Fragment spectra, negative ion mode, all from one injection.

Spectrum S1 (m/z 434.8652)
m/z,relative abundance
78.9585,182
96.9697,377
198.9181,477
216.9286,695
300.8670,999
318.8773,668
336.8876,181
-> Likely inorganic or metal-containing ion. (p = 0.80).

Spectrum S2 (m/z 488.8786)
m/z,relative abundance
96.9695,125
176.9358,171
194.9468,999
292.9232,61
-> Likely inorganic or metal-containing ion. (p = 0.80).

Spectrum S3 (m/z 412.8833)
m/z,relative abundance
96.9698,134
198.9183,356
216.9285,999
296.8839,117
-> Likely inorganic or metal-containing ion. (p = 0.80).

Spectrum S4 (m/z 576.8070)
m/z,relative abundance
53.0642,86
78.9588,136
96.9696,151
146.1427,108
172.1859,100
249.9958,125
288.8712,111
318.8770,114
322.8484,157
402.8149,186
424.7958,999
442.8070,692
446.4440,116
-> Likely inorganic or metal-containing ion. (p = 0.80).

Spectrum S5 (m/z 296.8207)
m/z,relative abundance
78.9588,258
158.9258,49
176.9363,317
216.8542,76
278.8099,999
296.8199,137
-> Likely inorganic or metal-containing ion. (p = 0.80).

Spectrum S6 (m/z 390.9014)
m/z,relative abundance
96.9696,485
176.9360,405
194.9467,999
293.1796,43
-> Likely inorganic or metal-containing ion. (p = 0.80).

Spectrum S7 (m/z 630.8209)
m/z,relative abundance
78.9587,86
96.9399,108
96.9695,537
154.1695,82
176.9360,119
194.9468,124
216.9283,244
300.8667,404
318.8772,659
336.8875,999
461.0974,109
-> Likely inorganic or metal-containing ion. (p = 0.80).

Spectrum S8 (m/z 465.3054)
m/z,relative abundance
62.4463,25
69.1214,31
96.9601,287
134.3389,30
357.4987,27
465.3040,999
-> Tentatively cholesterol sulfate, CC(C)CCCC(C)C1CCC2C3CC=C4CC(OS(=O)(=O)O)CCC4(C)C3CCC12C or a related isomer (C27H46O4S, [M-H]-). Likely class: Steroids and steroid derivatives. A better scan would help confirm this. (p = 0.54).
Assigned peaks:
- 96.9601: HO4S-
- 465.3040: precursor
Ranked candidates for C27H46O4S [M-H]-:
- cholesterol sulfate, CC(C)CCCC(C)C1CCC2C3CC=C4CC(OS(=O)(=O)O)CCC4(C)C3CCC12C: 35%
- CC(CCC(C)(C)C)C1CCC2C3CC=C4CC(OS(=O)(=O)O)CCC4(C)C3CCC12C: 9%
- CC(C)CCCC(C)C1CC2C3CC=C4CC(OS(=O)(=O)O)CCC4(C)C3CCC2(C)C1: 8%
- CC(C)CCCC(C)C1CCC2C3CC=C4CCCC(OS(=O)(=O)O)C4(C)C3CCC12C: 6%
- CCCCCCCCC1CCC2C3CC=C4CC(OS(=O)(=O)O)CCC4(C)C3CCC12C: 3%
- none of these: 39%

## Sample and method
Source: Homo sapiens
MS platform: Thermo Q Exactive Orbitrap
Preparation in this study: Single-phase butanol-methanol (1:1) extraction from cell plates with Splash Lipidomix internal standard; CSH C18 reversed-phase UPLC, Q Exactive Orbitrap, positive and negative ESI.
Extract: butanol-methanol (1:1)
Material: LNCaP AI cells
Strain: LNCaP AI
Method: negative polarity, reversed-phase C18
Sample: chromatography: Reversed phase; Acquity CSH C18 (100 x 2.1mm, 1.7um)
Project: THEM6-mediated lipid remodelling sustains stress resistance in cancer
